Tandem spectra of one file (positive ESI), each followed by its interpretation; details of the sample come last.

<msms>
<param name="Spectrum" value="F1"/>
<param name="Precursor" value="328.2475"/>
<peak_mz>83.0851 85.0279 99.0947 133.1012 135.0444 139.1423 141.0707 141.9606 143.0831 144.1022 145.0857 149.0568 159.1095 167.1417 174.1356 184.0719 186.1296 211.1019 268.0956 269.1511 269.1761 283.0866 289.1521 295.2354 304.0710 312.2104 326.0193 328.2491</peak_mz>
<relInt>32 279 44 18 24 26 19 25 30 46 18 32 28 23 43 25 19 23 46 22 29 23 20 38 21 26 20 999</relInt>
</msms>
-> Fragments with one fitting formula: 145.0857 C7H13O3+, 85.0279 C4H5O2+, 83.0851 C6H11+. It comes off at 289 s.

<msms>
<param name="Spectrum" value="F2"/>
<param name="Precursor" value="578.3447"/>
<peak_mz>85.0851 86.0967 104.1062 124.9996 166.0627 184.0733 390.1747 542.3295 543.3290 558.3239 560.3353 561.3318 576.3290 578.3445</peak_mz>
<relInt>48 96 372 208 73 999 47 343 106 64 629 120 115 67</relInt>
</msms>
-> Probably PC 20:2;O, C28H52NO9P, as [M+H]+. It comes off at 292 s.

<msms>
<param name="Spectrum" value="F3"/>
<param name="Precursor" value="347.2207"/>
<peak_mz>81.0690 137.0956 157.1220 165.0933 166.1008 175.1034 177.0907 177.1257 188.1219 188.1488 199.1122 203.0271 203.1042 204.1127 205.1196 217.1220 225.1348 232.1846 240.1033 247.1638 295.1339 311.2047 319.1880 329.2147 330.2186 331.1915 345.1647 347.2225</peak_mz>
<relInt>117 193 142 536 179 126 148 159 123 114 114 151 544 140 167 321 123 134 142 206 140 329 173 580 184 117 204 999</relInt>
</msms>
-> Precursor loses C2H4 to 319.1880. Fragments with one fitting formula: 157.1220 C9H17O2+, 137.0956 C9H13O+, 81.0690 C6H9+. It comes off at 298 s.

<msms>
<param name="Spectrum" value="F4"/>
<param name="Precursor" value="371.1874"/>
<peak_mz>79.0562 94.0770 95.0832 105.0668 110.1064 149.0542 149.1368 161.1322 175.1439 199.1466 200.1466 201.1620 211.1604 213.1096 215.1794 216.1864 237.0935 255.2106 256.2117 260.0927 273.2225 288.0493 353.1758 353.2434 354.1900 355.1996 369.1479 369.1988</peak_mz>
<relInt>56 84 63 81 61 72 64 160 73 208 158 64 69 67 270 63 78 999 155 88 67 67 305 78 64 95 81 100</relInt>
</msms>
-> Tentative composition C19H31O5S+. Some main peaks are unassigned, so the spectrum may be mixed. It comes off at 279 s.

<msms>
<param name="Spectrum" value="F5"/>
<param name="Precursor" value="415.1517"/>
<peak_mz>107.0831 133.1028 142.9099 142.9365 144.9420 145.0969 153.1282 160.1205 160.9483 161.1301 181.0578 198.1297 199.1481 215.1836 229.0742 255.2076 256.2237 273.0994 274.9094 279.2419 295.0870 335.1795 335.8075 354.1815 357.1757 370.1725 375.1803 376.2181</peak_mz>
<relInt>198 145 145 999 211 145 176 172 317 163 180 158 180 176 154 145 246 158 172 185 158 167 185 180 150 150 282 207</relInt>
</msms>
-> Fragments with one fitting formula: 145.0969 C6H13N2O2+. It comes off at 281 s.

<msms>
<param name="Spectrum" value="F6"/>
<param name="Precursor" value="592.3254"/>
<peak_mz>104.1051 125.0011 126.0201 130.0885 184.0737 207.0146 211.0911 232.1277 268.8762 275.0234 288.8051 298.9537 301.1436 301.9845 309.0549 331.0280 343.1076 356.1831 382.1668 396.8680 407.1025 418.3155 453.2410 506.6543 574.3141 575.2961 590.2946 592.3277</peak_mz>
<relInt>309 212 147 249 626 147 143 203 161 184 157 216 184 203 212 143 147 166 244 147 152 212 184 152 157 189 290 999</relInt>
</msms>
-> Precursor loses NH3 to 575.2961, H2O to 574.3141. It comes off at 295 s.

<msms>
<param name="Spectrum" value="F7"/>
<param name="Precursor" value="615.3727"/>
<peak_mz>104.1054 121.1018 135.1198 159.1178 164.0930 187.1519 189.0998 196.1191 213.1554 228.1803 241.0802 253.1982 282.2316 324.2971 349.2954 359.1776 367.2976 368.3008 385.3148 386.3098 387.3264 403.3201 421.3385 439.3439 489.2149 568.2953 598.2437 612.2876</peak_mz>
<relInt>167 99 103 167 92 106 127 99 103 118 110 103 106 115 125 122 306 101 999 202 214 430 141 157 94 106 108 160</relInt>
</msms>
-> Ion formula C32H55O11+; adduct and structure open. A better scan would help confirm this. It comes off at 283 s.

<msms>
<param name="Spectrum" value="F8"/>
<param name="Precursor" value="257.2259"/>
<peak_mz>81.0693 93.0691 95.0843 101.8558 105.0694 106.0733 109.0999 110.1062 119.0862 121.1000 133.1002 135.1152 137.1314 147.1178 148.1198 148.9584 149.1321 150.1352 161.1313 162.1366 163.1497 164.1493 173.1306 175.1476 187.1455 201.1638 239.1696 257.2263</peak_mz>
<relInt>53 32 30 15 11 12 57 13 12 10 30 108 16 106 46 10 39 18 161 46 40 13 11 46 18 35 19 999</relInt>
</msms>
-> Tentative composition C19H29+. It comes off at 284 s.
Structure candidates, most likely first: 0.25 Androstenol, CC12C=CCC1C1CCC3CC(O)CCC3(C)C1CC2 as [M+H-H2O]+; 0.07 CC12CCC=C1C1CCC3CC(O)CCC3(C)C1CC2 as [M+H-H2O]+; 0.04 CC12CCCC1C1CC=C3CC(O)CCC3(C)C1CC2 as [M+H-H2O]+; 0.03 C=C1CCCCC1=CC=C1CCCC2(C)CCCC12 as [M+H]+; 0.61 not listed

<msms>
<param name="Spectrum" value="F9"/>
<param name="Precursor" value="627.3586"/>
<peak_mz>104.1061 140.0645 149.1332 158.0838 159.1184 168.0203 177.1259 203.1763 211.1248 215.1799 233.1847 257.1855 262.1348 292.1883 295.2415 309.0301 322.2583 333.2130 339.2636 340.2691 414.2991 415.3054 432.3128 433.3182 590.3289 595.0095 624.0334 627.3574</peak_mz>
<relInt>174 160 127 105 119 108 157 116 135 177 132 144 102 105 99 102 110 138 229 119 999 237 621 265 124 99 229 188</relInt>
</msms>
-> Tentative composition C32H52NO11+. What was isolated is the M+1 isotope of that ion. It comes off at 295 s.

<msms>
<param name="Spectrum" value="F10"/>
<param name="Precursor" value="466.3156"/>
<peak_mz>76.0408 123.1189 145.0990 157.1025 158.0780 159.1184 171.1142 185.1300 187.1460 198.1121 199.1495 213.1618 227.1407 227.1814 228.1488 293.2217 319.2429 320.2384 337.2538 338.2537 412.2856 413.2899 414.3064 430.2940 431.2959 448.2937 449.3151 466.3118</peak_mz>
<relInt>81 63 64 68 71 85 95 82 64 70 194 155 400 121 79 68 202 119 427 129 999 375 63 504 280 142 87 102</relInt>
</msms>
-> Ion formula C26H44NO6+; adduct and structure open. A better scan would help confirm this. It comes off at 285 s.

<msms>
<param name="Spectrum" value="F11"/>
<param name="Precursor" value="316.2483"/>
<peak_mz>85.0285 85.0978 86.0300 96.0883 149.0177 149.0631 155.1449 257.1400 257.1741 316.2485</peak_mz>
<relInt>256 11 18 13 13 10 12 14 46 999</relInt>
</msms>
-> Ion formula C17H34NO4+; adduct and structure open. A better scan would help confirm this. It comes off at 294 s.

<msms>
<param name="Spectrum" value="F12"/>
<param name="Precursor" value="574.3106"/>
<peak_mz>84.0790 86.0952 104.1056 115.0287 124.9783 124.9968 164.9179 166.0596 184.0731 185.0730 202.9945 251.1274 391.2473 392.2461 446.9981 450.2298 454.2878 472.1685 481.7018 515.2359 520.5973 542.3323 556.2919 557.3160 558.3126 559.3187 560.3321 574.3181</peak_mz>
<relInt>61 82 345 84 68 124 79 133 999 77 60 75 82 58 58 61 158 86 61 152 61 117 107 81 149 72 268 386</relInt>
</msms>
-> Tentative composition C26H50NNaO9P+. It comes off at 288 s.

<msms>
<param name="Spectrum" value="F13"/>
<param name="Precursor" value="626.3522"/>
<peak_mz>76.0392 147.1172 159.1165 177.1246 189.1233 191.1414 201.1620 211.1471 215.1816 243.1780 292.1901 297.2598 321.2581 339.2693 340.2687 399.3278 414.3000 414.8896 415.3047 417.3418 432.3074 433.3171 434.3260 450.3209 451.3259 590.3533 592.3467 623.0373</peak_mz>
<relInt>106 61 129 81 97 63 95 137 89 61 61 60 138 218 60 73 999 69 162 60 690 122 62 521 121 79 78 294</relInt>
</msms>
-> Ion C32H52NO11+, likely [M+H]+ of C32H51NO11; structure open. It comes off at 293 s.
Structure candidates for C32H51NO11 [M+H]+, most likely first: 0.30 Glycochenodeoxycholic acid 3-glucuronide, CC(CCC(=O)NCC(=O)O)C1CCC2C3C(O)CC4CC(OC5OC(C(=O)O)C(O)C(O)C5O)CCC4(C)C3CCC12C; 0.05 CC(CCC(=O)NCC(=O)O)C1CCC2C3CCC4CC(OC5OC(C(=O)O)C(O)C(O)C5O)CCC4(C)C3CC(O)C12C (in silico); 0.65 not listed

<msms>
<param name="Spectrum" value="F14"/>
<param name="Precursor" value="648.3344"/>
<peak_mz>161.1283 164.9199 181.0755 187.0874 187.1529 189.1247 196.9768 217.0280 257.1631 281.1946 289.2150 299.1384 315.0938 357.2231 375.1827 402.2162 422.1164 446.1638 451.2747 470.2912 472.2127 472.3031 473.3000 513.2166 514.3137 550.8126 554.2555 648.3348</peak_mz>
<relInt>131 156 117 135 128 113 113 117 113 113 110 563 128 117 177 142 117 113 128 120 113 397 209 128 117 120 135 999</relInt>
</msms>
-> Ion C32H51NNaO11+, likely [M+Na]+ of C32H51NO11; structure open. A better scan would help confirm this. It comes off at 293 s.

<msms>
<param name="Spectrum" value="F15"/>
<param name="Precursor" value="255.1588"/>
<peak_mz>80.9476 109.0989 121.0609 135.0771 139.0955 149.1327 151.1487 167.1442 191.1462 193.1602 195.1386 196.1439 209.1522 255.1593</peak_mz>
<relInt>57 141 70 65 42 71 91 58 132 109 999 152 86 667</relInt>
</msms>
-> Ion C14H23O4+, likely [M+H]+ of C14H22O4; structure open. It comes off at 299 s.

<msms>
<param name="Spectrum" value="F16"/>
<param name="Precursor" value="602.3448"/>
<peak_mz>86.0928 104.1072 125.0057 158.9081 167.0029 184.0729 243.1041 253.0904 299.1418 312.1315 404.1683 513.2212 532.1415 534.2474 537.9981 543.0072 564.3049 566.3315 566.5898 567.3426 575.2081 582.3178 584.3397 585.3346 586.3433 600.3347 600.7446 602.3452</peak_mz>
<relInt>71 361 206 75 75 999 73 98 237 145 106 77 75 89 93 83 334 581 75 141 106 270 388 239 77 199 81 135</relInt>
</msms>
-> Tentative composition C30H53NO9P+. It comes off at 295 s.

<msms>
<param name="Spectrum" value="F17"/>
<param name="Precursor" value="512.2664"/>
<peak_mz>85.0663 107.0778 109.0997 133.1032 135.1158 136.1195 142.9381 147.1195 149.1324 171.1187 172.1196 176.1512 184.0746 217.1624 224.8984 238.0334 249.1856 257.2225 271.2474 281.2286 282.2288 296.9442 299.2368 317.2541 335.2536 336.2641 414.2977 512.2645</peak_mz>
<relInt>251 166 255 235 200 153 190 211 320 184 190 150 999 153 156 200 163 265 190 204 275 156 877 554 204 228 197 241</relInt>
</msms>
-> Fragments with one fitting formula: 149.1324 C11H17+, 135.1158 C10H15+. It comes off at 301 s.

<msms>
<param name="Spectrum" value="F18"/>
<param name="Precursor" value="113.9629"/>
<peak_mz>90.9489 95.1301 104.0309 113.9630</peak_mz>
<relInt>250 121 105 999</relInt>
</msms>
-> Probably not a sample metabolite as such: iron adduct ion, FeC2H4NO+. A better scan would help confirm this. It comes off at 278 s.

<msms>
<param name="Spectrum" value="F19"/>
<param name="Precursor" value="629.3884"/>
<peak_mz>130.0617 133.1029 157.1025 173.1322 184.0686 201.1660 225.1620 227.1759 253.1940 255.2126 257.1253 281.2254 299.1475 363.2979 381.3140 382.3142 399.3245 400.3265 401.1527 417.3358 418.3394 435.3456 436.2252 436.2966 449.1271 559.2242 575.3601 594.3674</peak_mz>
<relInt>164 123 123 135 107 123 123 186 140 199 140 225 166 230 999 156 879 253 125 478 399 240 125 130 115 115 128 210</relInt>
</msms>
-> Tentative composition C33H57O11+. A better scan would help confirm this. It comes off at 301 s.

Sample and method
Sample origin: Homo sapiens
Acquired on: maXis 4G
Preparation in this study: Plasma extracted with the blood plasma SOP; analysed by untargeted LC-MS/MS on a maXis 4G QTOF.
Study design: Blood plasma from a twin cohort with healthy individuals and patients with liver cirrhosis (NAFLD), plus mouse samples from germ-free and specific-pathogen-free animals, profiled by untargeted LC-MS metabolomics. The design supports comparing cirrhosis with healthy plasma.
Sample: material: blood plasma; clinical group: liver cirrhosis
Project: Nobel twin study blood plasma
Tags: blood, serum, twins, NAFLD, Cirrhosis
